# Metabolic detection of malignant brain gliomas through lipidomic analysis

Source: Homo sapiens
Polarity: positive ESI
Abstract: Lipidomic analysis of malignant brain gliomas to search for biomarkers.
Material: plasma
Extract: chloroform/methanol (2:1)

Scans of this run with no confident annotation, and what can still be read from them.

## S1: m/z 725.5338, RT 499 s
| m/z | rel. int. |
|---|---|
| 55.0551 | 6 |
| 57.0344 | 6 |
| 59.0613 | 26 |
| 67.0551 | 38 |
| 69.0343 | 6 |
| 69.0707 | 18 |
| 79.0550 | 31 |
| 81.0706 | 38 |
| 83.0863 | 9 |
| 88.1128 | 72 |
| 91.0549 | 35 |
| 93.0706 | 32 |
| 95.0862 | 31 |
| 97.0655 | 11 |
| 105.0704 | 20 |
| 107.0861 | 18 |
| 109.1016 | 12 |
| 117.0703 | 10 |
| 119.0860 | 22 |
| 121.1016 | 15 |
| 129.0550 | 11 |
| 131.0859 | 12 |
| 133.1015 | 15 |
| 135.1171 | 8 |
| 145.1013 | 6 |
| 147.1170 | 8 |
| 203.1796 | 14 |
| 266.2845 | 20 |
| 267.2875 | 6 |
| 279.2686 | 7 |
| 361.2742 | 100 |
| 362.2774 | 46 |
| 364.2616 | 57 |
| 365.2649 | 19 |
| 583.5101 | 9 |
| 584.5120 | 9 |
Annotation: Ion formula probably C41H75NO7P+. The selected precursor is its M+1 isotope peak. (p = 0.51)

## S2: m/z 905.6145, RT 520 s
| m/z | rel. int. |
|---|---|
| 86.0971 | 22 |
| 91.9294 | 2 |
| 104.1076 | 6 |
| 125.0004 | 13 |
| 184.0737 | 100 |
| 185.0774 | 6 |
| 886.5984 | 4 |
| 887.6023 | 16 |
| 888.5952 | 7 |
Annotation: Ion formula probably C51H87NO10P+. The selected precursor is its M+1 isotope peak. (p = 0.57)

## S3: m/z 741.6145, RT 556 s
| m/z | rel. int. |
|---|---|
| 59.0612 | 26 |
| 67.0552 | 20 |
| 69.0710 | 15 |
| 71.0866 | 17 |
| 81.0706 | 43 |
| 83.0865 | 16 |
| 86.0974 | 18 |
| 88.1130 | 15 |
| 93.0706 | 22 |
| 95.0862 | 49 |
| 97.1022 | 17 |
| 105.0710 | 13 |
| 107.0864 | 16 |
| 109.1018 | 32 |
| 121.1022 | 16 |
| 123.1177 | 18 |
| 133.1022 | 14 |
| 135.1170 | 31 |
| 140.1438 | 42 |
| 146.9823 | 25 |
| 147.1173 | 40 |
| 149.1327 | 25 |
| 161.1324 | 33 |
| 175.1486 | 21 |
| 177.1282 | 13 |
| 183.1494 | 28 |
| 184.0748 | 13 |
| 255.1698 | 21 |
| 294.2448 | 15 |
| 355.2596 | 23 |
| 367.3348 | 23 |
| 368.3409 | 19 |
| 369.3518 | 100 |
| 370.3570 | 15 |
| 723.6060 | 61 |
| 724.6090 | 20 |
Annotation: Tentative formulas, best first: C46H81N2O5+ (score 0.37, explains 92%). Neutral losses: H2O to 723.6060. Fragments with one fitting formula: 161.1324 C12H17+, 149.1327 C11H17+, 147.1173 C11H15+, 140.1438 C9H18N+, 135.1170 C10H15+, 133.1022 C10H13+, 123.1177 C9H15+, 121.1022 C9H13+, 109.1018 C8H13+, 107.0864 C8H11+, 105.0710 C8H9+, 97.1022 C7H13+, 95.0862 C7H11+, 93.0706 C7H9+, 88.1130 C5H14N+, 86.0974 C5H12N+, 83.0865 C6H11+, 81.0706 C6H9+, 71.0866 C5H11+, 69.0710 C5H9+, 67.0552 C5H7+, 59.0612 C2H7N2+.

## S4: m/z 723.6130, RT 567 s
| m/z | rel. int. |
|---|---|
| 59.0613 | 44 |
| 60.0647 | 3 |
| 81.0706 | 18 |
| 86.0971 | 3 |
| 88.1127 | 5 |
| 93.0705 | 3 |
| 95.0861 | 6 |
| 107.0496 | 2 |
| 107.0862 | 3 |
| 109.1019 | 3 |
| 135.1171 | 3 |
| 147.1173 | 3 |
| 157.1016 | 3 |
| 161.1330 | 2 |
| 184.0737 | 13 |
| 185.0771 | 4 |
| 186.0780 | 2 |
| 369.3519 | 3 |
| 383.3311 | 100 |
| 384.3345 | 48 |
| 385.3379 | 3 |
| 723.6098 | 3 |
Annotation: Fragments with one fitting formula: 95.0861 C7H11+, 88.1127 C5H14N+, 81.0706 C6H9+, 59.0613 C2H7N2+.

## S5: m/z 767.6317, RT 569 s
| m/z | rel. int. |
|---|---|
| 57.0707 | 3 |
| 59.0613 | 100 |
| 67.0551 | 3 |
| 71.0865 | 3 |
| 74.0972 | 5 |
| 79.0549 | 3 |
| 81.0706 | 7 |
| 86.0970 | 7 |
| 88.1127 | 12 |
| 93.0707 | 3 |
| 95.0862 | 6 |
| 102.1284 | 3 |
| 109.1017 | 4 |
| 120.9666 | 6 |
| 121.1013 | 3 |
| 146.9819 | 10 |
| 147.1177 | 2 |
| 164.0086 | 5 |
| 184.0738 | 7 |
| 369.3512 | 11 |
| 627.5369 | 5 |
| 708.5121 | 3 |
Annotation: Fragments with one fitting formula: 95.0862 C7H11+, 88.1127 C5H14N+, 86.0970 C5H12N+, 81.0706 C6H9+, 74.0972 C4H12N+, 59.0613 C2H7N2+.

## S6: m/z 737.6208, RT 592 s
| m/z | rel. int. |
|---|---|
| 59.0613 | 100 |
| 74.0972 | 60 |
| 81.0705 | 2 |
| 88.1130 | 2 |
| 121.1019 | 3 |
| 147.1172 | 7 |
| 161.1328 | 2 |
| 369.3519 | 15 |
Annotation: Fragments with one fitting formula: 147.1172 C11H15+, 74.0972 C4H12N+, 59.0613 C2H7N2+.

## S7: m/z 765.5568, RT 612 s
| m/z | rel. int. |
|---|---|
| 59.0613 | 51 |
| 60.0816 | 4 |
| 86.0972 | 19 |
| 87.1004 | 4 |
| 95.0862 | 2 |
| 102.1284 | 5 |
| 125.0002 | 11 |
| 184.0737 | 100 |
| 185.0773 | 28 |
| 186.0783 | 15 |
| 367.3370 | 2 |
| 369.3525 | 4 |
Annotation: Fragments with one fitting formula: 102.1284 C6H16N+, 86.0972 C5H12N+, 59.0613 C2H7N2+.

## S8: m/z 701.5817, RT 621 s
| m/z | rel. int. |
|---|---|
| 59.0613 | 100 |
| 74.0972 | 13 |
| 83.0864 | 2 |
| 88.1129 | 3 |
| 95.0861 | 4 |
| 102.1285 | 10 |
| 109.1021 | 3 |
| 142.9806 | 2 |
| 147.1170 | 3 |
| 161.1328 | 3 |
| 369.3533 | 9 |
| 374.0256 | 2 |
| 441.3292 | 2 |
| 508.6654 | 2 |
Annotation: Ion formula probably C43H77N2O5+. This ion alone may not settle the call. (p = 0.75).
Assigned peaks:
  59.0613 = C2H7N2+
  74.0972 = C4H12N+
  95.0861 = C7H11+
  102.1285 = C6H16N+
  369.3533 = C27H45+

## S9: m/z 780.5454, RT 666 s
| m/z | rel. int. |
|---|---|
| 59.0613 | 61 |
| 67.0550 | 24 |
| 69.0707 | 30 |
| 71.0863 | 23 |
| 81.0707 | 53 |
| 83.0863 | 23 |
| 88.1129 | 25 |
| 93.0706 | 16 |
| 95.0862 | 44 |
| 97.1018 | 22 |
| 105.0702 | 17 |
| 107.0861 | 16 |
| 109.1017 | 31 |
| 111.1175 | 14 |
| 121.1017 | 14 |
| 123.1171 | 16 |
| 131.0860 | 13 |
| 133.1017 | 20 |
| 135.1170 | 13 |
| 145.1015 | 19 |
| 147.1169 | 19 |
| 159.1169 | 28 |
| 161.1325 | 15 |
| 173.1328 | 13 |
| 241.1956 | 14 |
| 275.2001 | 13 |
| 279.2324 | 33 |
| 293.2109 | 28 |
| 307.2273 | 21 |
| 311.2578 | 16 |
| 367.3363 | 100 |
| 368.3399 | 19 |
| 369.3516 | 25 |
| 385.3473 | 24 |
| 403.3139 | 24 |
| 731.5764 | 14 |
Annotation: Fragments with one fitting formula: 173.1328 C13H17+, 161.1325 C12H17+, 159.1169 C12H15+, 147.1169 C11H15+, 145.1015 C11H13+, 135.1170 C10H15+, 133.1017 C10H13+, 131.0860 C10H11+, 123.1171 C9H15+, 121.1017 C9H13+, 111.1175 C8H15+, 109.1017 C8H13+, 107.0861 C8H11+, 105.0702 C8H9+, 97.1018 C7H13+, 95.0862 C7H11+, 93.0706 C7H9+, 88.1129 C5H14N+, 83.0863 C6H11+, 81.0707 C6H9+, 71.0863 C5H11+, 69.0707 C5H9+, 67.0550 C5H7+, 59.0613 C2H7N2+.

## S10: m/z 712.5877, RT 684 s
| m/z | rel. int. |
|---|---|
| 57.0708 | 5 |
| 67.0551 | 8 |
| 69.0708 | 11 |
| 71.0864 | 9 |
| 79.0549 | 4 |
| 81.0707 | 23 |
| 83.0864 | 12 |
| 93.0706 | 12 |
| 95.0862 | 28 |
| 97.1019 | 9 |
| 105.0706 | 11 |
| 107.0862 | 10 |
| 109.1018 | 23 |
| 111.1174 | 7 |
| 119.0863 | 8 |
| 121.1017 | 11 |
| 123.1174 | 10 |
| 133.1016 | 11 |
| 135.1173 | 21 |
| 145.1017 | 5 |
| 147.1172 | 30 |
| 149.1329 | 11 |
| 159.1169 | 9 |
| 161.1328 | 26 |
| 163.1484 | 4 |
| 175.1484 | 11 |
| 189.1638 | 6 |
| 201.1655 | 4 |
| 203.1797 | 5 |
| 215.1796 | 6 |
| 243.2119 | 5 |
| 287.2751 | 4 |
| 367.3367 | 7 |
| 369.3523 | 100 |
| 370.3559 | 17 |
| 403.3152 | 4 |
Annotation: Tentative formulas, best first: C45H78NO5+ (score 0.56, explains 95%). Top candidate: [M+NH4]+ of C45H74O5. If C45H78NO5+: main product ions: 369.3523 C27H45+, 367.3367 C27H43+, 287.2751 C21H35+, 243.2119 C18H27+, 215.1796 C16H23+, 203.1797 C15H23+, 201.1655 C15H21+, 189.1638 C14H21+, 175.1484 C13H19+, 163.1484 C12H19+, 161.1328 C12H17+, 159.1169 C12H15+, 149.1329 C11H17+, 147.1172 C11H15+, 145.1017 C11H13+, 135.1173 C10H15+, 133.1016 C10H13+, 123.1174 C9H15+, 121.1017 C9H13+, 119.0863 C9H11+, 111.1174 C8H15+, 109.1018 C8H13+, 107.0862 C8H11+, 105.0706 C8H9+, 97.1019 C7H13+, 95.0862 C7H11+, 93.0706 C7H9+, 83.0864 C6H11+, 81.0707 C6H9+, 79.0549 C6H7+, 71.0864 C5H11+, 69.0708 C5H9+, 67.0551 C5H7+, 57.0708 C4H9+.

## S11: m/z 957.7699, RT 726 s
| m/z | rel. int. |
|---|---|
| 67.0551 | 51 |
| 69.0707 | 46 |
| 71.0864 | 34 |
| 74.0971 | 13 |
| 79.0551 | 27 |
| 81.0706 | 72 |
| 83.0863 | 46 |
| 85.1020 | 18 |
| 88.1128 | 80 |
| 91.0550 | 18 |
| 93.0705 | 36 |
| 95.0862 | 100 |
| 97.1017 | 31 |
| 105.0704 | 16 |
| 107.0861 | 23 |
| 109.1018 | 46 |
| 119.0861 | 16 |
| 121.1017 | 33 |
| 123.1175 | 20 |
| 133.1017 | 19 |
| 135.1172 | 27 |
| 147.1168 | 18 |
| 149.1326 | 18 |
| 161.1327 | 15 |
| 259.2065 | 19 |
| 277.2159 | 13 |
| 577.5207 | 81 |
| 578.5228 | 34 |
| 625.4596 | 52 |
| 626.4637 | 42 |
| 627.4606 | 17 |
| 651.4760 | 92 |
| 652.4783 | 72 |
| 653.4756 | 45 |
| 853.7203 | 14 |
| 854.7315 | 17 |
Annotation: Fragments with one fitting formula: 161.1327 C12H17+, 149.1326 C11H17+, 147.1168 C11H15+, 135.1172 C10H15+, 133.1017 C10H13+, 123.1175 C9H15+, 121.1017 C9H13+, 119.0861 C9H11+, 109.1018 C8H13+, 107.0861 C8H11+, 105.0704 C8H9+, 97.1017 C7H13+, 95.0862 C7H11+, 93.0705 C7H9+, 91.0550 C7H7+, 88.1128 C5H14N+, 85.1020 C6H13+, 83.0863 C6H11+, 81.0706 C6H9+, 79.0551 C6H7+, 74.0971 C4H12N+, 71.0864 C5H11+, 69.0707 C5H9+, 67.0551 C5H7+. Possible markers: 91.0550 (benzyl or tropylium).

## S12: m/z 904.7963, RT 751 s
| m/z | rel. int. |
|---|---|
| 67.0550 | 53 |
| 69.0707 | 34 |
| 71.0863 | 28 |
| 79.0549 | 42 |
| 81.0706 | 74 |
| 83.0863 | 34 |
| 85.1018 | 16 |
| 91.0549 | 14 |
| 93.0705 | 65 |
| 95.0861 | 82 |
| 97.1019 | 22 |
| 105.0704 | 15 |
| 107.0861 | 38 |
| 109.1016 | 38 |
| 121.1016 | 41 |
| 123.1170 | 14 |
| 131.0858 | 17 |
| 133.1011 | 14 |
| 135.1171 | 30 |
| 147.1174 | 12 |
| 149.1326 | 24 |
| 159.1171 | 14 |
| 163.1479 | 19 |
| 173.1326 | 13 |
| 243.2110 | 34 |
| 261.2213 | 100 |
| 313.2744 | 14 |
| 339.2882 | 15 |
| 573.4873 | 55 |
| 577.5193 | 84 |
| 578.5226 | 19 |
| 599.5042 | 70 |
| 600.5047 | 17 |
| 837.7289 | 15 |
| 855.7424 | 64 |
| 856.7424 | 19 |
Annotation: Ion C56H106NO7+, likely [M+NH4]+ of C56H102O7; structure open. (p = 0.83).
Assigned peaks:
  67.0550 = C5H7+
  69.0707 = C5H9+
  71.0863 = C5H11+
  79.0549 = C6H7+
  81.0706 = C6H9+
  83.0863 = C6H11+
  85.1018 = C6H13+
  91.0549 = C7H7+
  93.0705 = C7H9+
  95.0861 = C7H11+
  97.1019 = C7H13+
  105.0704 = C8H9+
  107.0861 = C8H11+
  109.1016 = C8H13+
  121.1016 = C9H13+
  123.1170 = C9H15+
  131.0858 = C10H11+
  133.1011 = C10H13+
  135.1171 = C10H15+
  147.1174 = C11H15+
  149.1326 = C11H17+
  159.1171 = C12H15+
  163.1479 = C12H19+
  173.1326 = C13H17+
  243.2110 = C18H27+
  261.2213 = C18H29O+
  313.2744 = C19H37O3+
  573.4873 = C37H65O4+
  577.5193 = C37H69O4+
  855.7424 = C55H99O6+ (CH7NO lost)
  856.7424 = C54H98NO6+ (C2H8O lost)

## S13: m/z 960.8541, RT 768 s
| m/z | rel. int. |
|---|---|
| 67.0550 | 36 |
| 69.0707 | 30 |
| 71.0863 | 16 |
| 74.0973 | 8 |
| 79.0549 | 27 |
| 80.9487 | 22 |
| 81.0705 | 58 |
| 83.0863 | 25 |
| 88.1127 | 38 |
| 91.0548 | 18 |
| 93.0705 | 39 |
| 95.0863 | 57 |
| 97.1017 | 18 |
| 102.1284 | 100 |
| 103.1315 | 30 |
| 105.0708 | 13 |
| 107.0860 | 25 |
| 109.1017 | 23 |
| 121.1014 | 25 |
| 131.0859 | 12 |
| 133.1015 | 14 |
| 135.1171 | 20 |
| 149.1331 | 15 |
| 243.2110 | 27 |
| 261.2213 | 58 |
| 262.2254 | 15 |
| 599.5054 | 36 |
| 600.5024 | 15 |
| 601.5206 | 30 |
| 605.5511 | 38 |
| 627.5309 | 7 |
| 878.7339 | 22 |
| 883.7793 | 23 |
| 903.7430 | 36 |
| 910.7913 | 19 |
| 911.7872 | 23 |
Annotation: Fragments with one fitting formula: 149.1331 C11H17+, 135.1171 C10H15+, 133.1015 C10H13+, 131.0859 C10H11+, 121.1014 C9H13+, 109.1017 C8H13+, 107.0860 C8H11+, 105.0708 C8H9+, 102.1284 C6H16N+, 97.1017 C7H13+, 95.0863 C7H11+, 93.0705 C7H9+, 91.0548 C7H7+, 88.1127 C5H14N+, 83.0863 C6H11+, 81.0705 C6H9+, 79.0549 C6H7+, 74.0973 C4H12N+, 71.0863 C5H11+, 69.0707 C5H9+, 67.0550 C5H7+. Possible markers: 91.0548 (benzyl or tropylium).

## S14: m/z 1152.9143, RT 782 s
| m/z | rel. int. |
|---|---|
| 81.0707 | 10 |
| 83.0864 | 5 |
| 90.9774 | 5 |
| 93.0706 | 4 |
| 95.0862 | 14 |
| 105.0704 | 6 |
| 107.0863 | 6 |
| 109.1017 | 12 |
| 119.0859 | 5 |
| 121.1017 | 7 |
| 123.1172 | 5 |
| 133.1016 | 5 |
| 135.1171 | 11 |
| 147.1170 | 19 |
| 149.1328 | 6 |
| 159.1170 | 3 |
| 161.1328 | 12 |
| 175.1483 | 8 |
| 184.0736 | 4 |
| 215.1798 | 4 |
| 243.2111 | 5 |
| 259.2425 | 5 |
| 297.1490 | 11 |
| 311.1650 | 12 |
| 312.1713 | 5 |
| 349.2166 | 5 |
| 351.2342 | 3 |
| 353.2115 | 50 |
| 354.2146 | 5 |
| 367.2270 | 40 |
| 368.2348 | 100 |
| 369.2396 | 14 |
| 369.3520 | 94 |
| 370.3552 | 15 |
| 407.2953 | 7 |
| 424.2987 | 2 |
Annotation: Fragments with one fitting formula: 161.1328 C12H17+, 149.1328 C11H17+, 147.1170 C11H15+, 135.1171 C10H15+, 121.1017 C9H13+, 109.1017 C8H13+, 107.0863 C8H11+, 105.0704 C8H9+, 95.0862 C7H11+, 83.0864 C6H11+, 81.0707 C6H9+.
